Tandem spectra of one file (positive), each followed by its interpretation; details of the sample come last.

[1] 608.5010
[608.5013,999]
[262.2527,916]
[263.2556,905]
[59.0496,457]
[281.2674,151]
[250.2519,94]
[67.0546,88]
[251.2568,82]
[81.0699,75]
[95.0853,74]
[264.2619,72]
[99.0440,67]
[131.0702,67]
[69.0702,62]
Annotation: Tentatively the lipid Cer 40:8;O2 (C40H65NO3, [M+H]+). Confidence 0.51. tR 6.4 min.
Peaks: 59.0496 C3H7O+ | 67.0546 C5H7+ | 69.0702 C5H9+ | 81.0699 C6H9+ | 95.0853 C7H11+ | 99.0440 C5H7O2+ | 131.0702 C6H11O3+ | 250.2519 C17H32N+ | 262.2527 C18H32N+ | 608.5013 C40H66NO3+ (precursor)

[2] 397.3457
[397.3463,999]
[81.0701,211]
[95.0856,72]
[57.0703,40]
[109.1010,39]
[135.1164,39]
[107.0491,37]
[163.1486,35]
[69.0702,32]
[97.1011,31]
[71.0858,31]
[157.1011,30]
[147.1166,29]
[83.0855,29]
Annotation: Likely formula C28H44O ([M+H]+, ion C28H45O+). Likely class: Steroids and steroid derivatives. Confidence 0.75. tR 6.5 min.
Ranked candidates for C28H44O [M+H]+: campesta-3,5-dien-7-one, CC(C)C(C)CCC(C)C1CCC2C3C(=O)C=C4C=CCCC4(C)C3CCC12C 0.10 | none of these 0.90
Peaks: 57.0703 C4H9+ | 69.0702 C5H9+ | 71.0858 C5H11+ | 81.0701 C6H9+ | 83.0855 C6H11+ | 95.0856 C7H11+ | 97.1011 C7H13+ | 107.0491 C7H7O+ | 109.1010 C8H13+ | 135.1164 C10H15+ | 147.1166 C11H15+ | 157.1011 C12H13+ | 163.1486 C12H19+ | 397.3463 C28H45O+ (precursor)

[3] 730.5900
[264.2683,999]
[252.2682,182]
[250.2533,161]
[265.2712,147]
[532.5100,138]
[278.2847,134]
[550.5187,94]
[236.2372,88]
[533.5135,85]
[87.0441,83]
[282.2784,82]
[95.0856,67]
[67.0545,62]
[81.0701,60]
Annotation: Ranked ion formulas (unconfirmed): C45H81NO4P+, score 0.10. By mass alone: 95.0856 C7H11+, 87.0441 C4H7O2+, 81.0701 C6H9+, 67.0545 C5H7+. tR 6.3 min.

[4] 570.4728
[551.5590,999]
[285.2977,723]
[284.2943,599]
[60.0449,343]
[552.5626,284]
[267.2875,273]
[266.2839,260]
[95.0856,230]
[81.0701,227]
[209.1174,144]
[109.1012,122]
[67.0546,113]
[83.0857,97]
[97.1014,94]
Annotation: By mass alone: 109.1012 C8H13+, 97.1014 C7H13+, 95.0856 C7H11+, 83.0857 C6H11+, 81.0701 C6H9+, 67.0546 C5H7+, 60.0449 C2H6NO+. tR 6.2 min.

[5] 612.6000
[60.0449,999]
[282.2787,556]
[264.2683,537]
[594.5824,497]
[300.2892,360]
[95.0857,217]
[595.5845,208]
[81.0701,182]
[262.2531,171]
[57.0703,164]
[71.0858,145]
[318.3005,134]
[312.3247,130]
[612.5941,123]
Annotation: By mass alone: 95.0857 C7H11+, 81.0701 C6H9+, 71.0858 C5H11+, 60.0449 C2H6NO+, 57.0703 C4H9+. tR 6.3 min.

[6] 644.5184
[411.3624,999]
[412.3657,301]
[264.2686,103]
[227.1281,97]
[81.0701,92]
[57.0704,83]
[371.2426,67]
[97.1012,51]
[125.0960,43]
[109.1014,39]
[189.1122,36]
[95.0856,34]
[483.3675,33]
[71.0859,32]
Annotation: By mass alone: 97.1012 C7H13+, 81.0701 C6H9+, 57.0704 C4H9+. tR 6.2 min.

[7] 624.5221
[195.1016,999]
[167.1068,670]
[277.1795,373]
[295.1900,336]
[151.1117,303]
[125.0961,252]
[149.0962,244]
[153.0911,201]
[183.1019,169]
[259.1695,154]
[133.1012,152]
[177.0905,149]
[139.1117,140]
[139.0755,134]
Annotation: Likely formula C37H66O6 ([M+NH4]+, ion C37H70NO6+). Confidence 0.77. tR 6.5 min.
Peaks: 125.0961 C8H13O+ | 133.1012 C10H13+ | 139.0755 C8H11O2+ | 139.1117 C9H15O+ | 149.0962 C10H13O+ | 151.1117 C10H15O+ | 153.0911 C9H13O2+ | 167.1068 C10H15O2+ | 177.0905 C11H13O2+ | 183.1019 C10H15O3+ | 195.1016 C11H15O3+ | 259.1695 C17H23O2+ | 277.1795 C17H25O3+ | 295.1900 C17H27O4+

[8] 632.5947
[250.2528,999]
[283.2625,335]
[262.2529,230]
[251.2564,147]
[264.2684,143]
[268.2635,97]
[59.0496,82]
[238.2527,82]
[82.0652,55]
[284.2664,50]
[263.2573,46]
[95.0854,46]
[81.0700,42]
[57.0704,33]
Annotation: Probably Cer 41:3;O2, C41H77NO3, as [M+H]+. This scan alone may not settle the call. Confidence 0.75. tR 6.3 min.
Peaks: 59.0496 C3H7O+ | 81.0700 C6H9+ | 82.0652 C5H8N+ | 95.0854 C7H11+ | 238.2527 C16H32N+ | 250.2528 C17H32N+ | 262.2529 C18H32N+ | 264.2684 C18H34N+ | 268.2635 C17H34NO+ | 283.2625 C18H35O2+

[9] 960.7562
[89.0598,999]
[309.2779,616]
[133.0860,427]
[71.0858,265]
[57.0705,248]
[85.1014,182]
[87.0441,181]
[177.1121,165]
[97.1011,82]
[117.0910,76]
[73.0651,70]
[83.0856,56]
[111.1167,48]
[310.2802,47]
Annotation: Likely formula C50H102O15 ([M+NH4]+, ion C50H106NO15+). Confidence 0.87. tR 6.6 min.
Ranked candidates for C50H102O15 [M+NH4]+: CCCCCCCCCCCCCCCCCCCCCCOCCOCCOCCOCCOCCOCCOCCOCCOCCOCCOCCOCCOCCOCCO (in silico) 0.15 | none of these 0.85
Peaks: 57.0705 C4H9+ | 71.0858 C5H11+ | 73.0651 C4H9O+ | 83.0856 C6H11+ | 85.1014 C6H13+ | 87.0441 C4H7O2+ | 89.0598 C4H9O2+ | 97.1011 C7H13+ | 111.1167 C8H15+ | 117.0910 C6H13O2+ | 133.0860 C6H13O3+ | 177.1121 C8H17O4+ | 309.2779 C20H37O2+

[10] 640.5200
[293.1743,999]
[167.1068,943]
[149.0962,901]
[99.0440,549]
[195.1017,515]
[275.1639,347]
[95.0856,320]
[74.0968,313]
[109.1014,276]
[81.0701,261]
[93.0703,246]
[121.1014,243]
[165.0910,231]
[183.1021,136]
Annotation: By mass alone: 121.1014 C9H13+, 109.1014 C8H13+, 95.0856 C7H11+, 93.0703 C7H9+, 81.0701 C6H9+, 74.0968 C4H12N+. tR 6.3 min.

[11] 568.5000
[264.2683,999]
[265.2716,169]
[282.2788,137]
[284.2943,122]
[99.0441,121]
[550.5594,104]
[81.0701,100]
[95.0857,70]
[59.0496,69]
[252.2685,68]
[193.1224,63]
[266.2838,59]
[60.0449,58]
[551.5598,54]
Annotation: By mass alone: 95.0857 C7H11+, 81.0701 C6H9+, 60.0449 C2H6NO+, 59.0496 C3H7O+. tR 6.4 min.

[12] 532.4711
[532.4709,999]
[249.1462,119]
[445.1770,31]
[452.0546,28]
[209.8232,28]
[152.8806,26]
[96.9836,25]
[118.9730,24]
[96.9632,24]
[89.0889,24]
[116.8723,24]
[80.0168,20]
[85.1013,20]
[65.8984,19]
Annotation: Ion formula C32H63NNaO3+; adduct and structure open. Another ion of the same compound would help confirm this. tR 6.5 min.

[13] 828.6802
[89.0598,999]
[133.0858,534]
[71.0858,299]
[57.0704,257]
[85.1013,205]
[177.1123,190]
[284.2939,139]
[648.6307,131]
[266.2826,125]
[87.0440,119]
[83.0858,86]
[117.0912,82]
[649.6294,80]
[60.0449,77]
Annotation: Best ion formula, uncertain: C44H94NO12+. Confidence 0.69. tR 6.6 min.
Ranked candidates for C44H90O12 [M+NH4]+: CCCCCCCCCCCCCCCCCCCCCCOCCOCCOCCOCCOCCOCCOCCOCCOCCOCCOCCO (in silico) 0.17 | none of these 0.83
Peaks: 57.0704 C4H9+ | 71.0858 C5H11+ | 83.0858 C6H11+ | 85.1013 C6H13+ | 87.0440 C4H7O2+ | 117.0912 C6H13O2+ | 266.2826 C18H36N+ | 284.2939 C18H38NO+ | 648.6307 C42H82NO3+ (loss of C2H12O9)

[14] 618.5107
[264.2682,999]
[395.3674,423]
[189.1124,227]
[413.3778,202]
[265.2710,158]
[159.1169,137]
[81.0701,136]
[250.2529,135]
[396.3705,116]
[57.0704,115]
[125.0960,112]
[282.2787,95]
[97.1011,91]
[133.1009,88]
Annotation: Best ion formula, uncertain: C38H68NO5+. Confidence 0.72. tR 6.4 min.
Peaks: 57.0704 C4H9+ | 81.0701 C6H9+ | 97.1011 C7H13+ | 125.0960 C8H13O+ | 133.1009 C10H13+ | 159.1169 C12H15+ | 189.1124 C9H17O4+ | 250.2529 C17H32N+ | 264.2682 C18H34N+ | 282.2787 C18H36NO+ | 395.3674 C29H47+ | 413.3778 C29H49O+

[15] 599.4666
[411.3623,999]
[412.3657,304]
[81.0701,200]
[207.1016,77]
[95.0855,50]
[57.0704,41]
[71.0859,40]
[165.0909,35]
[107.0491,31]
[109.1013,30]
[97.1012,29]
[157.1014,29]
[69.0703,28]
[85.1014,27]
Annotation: Likely formula C38H62O5 ([M+H]+, ion C38H63O5+). Confidence 0.77. tR 6.2 min.
Ranked candidates for C38H62O5 [M+H]+: CCC(CCC(C)C1CCC2C3C(=O)C=C4CC(OC(=O)CCCCCCCC(=O)O)CCC4(C)C3CCC12C)C(C)C (in silico) 0.13 | CCCCCCCCCCCCC=CC12C(=O)OC3(C)OC4(C)OC(=O)C(=CC1CCCCCCCCCCCC)C4C32 0.06 | none of these 0.81
Peaks: 57.0704 C4H9+ | 71.0859 C5H11+ | 81.0701 C6H9+ | 95.0855 C7H11+ | 207.1016 C12H15O3+ | 411.3623 C29H47O+ (loss of C9H16O4)

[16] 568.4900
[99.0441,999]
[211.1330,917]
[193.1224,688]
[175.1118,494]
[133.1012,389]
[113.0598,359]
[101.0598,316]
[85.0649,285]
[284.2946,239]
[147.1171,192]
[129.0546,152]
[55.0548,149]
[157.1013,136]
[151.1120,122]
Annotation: Ranked ion formulas (unconfirmed): C34H66NO5+, score 0.40. By mass alone: 157.1013 C12H13+, 147.1171 C11H15+, 133.1012 C10H13+, 55.0548 C4H7+. tR 6.6 min.

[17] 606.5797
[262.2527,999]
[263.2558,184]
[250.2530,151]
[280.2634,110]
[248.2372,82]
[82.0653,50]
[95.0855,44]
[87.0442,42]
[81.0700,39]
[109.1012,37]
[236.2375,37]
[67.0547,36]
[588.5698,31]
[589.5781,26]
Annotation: Tentatively the lipid Cer 39:2;O2 (C39H75NO3, [M+H]+). Confidence 0.58. tR 6.4 min.
Peaks: 82.0653 C5H8N+ | 87.0442 C4H7O2+ | 95.0855 C7H11+ | 248.2372 C17H30N+ | 250.2530 C17H32N+ | 262.2527 C18H32N+ | 280.2634 C18H34NO+

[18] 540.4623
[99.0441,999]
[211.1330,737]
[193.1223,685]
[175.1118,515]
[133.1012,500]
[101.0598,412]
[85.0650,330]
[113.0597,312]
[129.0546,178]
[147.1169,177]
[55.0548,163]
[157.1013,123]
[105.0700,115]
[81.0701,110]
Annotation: Best ion formula, uncertain: C32H62NO5+. Confidence 0.58. tR 6.2 min.
Peaks: 55.0548 C4H7+ | 81.0701 C6H9+ | 85.0650 C5H9O+ | 99.0441 C5H7O2+ | 101.0598 C5H9O2+ | 105.0700 C8H9+ | 113.0597 C6H9O2+ | 129.0546 C6H9O3+ | 133.1012 C10H13+ | 147.1169 C11H15+ | 157.1013 C12H13+ | 175.1118 C12H15O+ | 193.1223 C12H17O2+ | 211.1330 C12H19O3+

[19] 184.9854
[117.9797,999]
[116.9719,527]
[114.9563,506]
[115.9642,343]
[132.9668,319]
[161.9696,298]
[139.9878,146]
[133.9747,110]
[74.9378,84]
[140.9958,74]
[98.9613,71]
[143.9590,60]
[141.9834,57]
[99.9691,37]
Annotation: Likely inorganic or metal-containing ion. Confidence 0.80. tR 6.3 min.

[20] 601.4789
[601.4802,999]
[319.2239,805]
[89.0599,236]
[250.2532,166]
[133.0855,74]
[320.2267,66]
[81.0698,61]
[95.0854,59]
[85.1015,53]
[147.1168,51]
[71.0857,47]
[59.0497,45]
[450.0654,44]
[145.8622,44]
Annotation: Likely formula C36H66O5 ([M+Na]+, ion C36H66NaO5+). Another ion of the same compound would help confirm this. Confidence 0.73. tR 6.5 min.
Peaks: 59.0497 C3H7O+ | 71.0857 C5H11+ | 81.0698 C6H9+ | 85.1015 C6H13+ | 95.0854 C7H11+ | 147.1168 C11H15+ | 319.2239 C18H32NaO3+ | 601.4802 C36H66NaO5+ (precursor)

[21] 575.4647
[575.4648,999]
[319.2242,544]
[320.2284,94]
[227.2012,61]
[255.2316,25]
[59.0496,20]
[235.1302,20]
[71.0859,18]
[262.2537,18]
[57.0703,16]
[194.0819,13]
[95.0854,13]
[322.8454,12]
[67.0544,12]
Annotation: Likely formula C34H64O5 ([M+Na]+, ion C34H64NaO5+). Another ion of the same compound would help confirm this. Confidence 0.81. tR 6.5 min.
Peaks: 227.2012 C14H27O2+ | 255.2316 C16H31O2+ | 319.2242 C18H32NaO3+ | 575.4648 C34H64NaO5+ (precursor)

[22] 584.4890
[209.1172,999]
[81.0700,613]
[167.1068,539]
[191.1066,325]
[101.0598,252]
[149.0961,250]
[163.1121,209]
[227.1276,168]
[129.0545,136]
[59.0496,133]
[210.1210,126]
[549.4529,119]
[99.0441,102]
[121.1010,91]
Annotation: Ranked ion formulas (unconfirmed): C34H66NO6+, score 0.74. The first would be C34H62O6 as [M+NH4]+. Under C34H66NO6+: main product ions: 549.4529 C34H61O5+, 227.1276 C12H19O4+, 209.1172 C12H17O3+, 191.1066 C12H15O2+, 167.1068 C10H15O2+, 163.1121 C11H15O+, 149.0961 C10H13O+, 129.0545 C6H9O3+, 121.1010 C9H13+, 101.0598 C5H9O2+, 99.0441 C5H7O2+, 81.0700 C6H9+, 59.0496 C3H7O+. Neutral losses: H2O + NH3 to 549.4529. tR 6.3 min.

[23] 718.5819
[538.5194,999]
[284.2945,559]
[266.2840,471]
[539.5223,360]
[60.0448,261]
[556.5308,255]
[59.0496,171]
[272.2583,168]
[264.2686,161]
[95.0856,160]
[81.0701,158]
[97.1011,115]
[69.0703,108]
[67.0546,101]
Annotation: Tentatively the lipid HexCer 34:0;O3 (C40H79NO9, [M+H]+). Confidence 0.52. tR 6.2 min.
Peaks: 59.0496 C3H7O+ | 60.0448 C2H6NO+ | 67.0546 C5H7+ | 69.0703 C5H9+ | 81.0701 C6H9+ | 95.0856 C7H11+ | 97.1011 C7H13+ | 264.2686 C18H34N+ | 266.2840 C18H36N+ | 272.2583 C16H34NO2+ | 284.2945 C18H38NO+ | 538.5194 C34H68NO3+ (loss of C6H12O6) | 556.5308 C34H70NO4+ (loss of C6H10O5)

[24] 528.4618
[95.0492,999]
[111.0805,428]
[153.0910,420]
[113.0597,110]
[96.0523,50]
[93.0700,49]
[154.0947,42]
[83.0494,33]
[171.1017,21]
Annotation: Best ion formula, uncertain: C31H62NO5+. Another ion of the same compound would help confirm this. Confidence 0.62. tR 6.3 min.
Peaks: 93.0700 C7H9+ | 95.0492 C6H7O+ | 111.0805 C7H11O+ | 113.0597 C6H9O2+ | 153.0910 C9H13O2+

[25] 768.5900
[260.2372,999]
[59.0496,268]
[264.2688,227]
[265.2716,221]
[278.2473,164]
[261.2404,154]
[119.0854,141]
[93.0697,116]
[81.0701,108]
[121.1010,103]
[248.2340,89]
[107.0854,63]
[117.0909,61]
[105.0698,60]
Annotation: By mass alone: 121.1010 C9H13+, 119.0854 C9H11+, 107.0854 C8H11+, 105.0698 C8H9+, 93.0697 C7H9+, 81.0701 C6H9+, 59.0496 C3H7O+. tR 6.3 min.

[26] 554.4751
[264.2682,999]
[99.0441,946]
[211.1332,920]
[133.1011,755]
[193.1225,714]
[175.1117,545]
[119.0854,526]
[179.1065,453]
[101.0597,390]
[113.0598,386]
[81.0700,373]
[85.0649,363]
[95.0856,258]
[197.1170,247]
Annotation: Ranked ion formulas (unconfirmed): C33H64NO5+, score 0.46. By mass alone: 133.1011 C10H13+, 119.0854 C9H11+, 95.0856 C7H11+, 81.0700 C6H9+. tR 6.4 min.

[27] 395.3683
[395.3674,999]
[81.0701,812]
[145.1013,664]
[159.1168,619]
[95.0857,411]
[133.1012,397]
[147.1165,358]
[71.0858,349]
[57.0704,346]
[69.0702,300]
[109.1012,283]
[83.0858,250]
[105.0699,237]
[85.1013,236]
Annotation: Likely formula C29H50O2 ([M+H-2H2O]+, ion C29H47+). Confidence 0.86. tR 6.2 min.
Peaks: 57.0704 C4H9+ | 69.0702 C5H9+ | 71.0858 C5H11+ | 81.0701 C6H9+ | 83.0858 C6H11+ | 85.1013 C6H13+ | 95.0857 C7H11+ | 105.0699 C8H9+ | 109.1012 C8H13+ | 133.1012 C10H13+ | 145.1013 C11H13+ | 147.1165 C11H15+ | 159.1168 C12H15+ | 395.3674 C29H47+ (precursor)

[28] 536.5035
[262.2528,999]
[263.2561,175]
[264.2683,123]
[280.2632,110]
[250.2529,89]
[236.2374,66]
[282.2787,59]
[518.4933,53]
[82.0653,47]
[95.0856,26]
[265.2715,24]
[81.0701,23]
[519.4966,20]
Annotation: Tentatively the lipid Cer 34:2;O2 (C34H65NO3, [M+H]+). Confidence 0.53. tR 6.5 min.
Peaks: 82.0653 C5H8N+ | 236.2374 C16H30N+ | 250.2529 C17H32N+ | 262.2528 C18H32N+ | 264.2683 C18H34N+ | 280.2632 C18H34NO+ | 282.2787 C18H36NO+ | 518.4933 C34H64NO2+ (loss of H2O)

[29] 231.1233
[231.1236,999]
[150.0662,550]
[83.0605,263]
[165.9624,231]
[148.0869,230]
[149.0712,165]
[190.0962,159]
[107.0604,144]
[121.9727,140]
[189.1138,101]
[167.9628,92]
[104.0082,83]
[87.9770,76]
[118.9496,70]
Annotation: Best ion formula, uncertain: C12H15N4O+. This spectrum alone may not be enough to confirm it. Confidence 0.81. tR 6.6 min.
Peaks: 83.0605 C4H7N2+ (loss of C8H8N2O) | 107.0604 C6H7N2+ (loss of C6H8N2O) | 148.0869 C8H10N3+ (loss of C4H5NO) | 149.0712 C8H9N2O+ (loss of C4H6N2) | 150.0662 C7H8N3O+ (loss of C5H7N) | 189.1138 C10H13N4+ (loss of C2H2O) | 190.0962 C10H12N3O+ (loss of C2H3N) | 231.1236 C12H15N4O+ (precursor)

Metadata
Sample origin: Homo sapiens
Instrument: Q Exactive
Study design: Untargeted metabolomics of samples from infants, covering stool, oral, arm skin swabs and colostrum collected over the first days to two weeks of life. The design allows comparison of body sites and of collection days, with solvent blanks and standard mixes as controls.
Material: feces
Method: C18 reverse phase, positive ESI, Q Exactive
Time: day 1
Extract: ethanol-water (9:1)
MassIVE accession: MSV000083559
